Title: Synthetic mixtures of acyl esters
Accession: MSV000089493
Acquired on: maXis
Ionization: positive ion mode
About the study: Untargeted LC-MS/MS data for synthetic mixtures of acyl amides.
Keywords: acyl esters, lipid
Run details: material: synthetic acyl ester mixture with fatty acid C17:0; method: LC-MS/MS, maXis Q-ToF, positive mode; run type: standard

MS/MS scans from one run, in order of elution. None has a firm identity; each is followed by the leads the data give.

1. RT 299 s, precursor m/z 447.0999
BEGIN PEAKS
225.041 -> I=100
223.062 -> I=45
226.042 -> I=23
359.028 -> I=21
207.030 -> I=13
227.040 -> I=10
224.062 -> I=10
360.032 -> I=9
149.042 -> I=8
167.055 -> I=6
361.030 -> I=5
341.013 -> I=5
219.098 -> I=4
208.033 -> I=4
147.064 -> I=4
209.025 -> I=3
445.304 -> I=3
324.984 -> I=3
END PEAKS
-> Likely siloxane background ion.

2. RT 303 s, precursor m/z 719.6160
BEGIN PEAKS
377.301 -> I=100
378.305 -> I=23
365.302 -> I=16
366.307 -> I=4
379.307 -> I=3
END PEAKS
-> Tentative formulas, best first: C40H83N2O8+ (score 0.12, explains 100%).

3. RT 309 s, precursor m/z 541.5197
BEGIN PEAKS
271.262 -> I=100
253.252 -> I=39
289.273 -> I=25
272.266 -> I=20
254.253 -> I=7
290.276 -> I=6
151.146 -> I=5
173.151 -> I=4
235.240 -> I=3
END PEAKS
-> Best ion formula, uncertain: C34H69O4+.
Annotated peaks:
- 151.146 C11H19+
- 253.252 C17H33O+
- 271.262 C17H35O2+
- 289.273 C17H37O3+

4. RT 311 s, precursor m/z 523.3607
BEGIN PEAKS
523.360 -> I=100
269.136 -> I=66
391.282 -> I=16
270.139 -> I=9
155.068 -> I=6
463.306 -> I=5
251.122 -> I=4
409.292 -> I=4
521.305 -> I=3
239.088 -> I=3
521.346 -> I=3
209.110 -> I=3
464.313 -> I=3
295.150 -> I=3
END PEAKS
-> Tentative formulas, best first: C30H51O7+ (score 0.47, explains 84%).

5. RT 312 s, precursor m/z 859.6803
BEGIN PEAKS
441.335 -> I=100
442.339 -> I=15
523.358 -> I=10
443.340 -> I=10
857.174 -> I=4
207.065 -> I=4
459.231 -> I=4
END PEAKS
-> Best ion formula, uncertain: C54H92NaO6+.

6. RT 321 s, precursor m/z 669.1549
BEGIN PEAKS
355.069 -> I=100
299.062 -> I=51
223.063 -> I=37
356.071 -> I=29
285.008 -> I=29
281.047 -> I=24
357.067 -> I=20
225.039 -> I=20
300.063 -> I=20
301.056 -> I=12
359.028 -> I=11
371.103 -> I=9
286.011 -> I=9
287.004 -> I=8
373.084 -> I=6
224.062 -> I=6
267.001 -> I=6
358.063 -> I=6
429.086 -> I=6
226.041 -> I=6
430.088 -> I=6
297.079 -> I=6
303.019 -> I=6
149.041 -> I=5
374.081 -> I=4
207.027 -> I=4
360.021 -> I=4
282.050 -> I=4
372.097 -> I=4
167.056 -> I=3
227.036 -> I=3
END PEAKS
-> Likely siloxane background ion.

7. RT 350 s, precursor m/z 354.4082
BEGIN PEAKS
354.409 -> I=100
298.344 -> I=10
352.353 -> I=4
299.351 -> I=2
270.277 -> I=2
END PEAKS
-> Best ion formula, uncertain: C24H52N+.
Annotated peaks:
- 298.344 C20H44N+ (C4H8 lost)
- 354.409 C24H52N+ precursor

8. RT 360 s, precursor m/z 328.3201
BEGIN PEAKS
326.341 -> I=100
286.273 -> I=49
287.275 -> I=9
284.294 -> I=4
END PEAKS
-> Best ion formula, uncertain: C20H42NO2+. Much of the strong signal is not assigned to this ion.
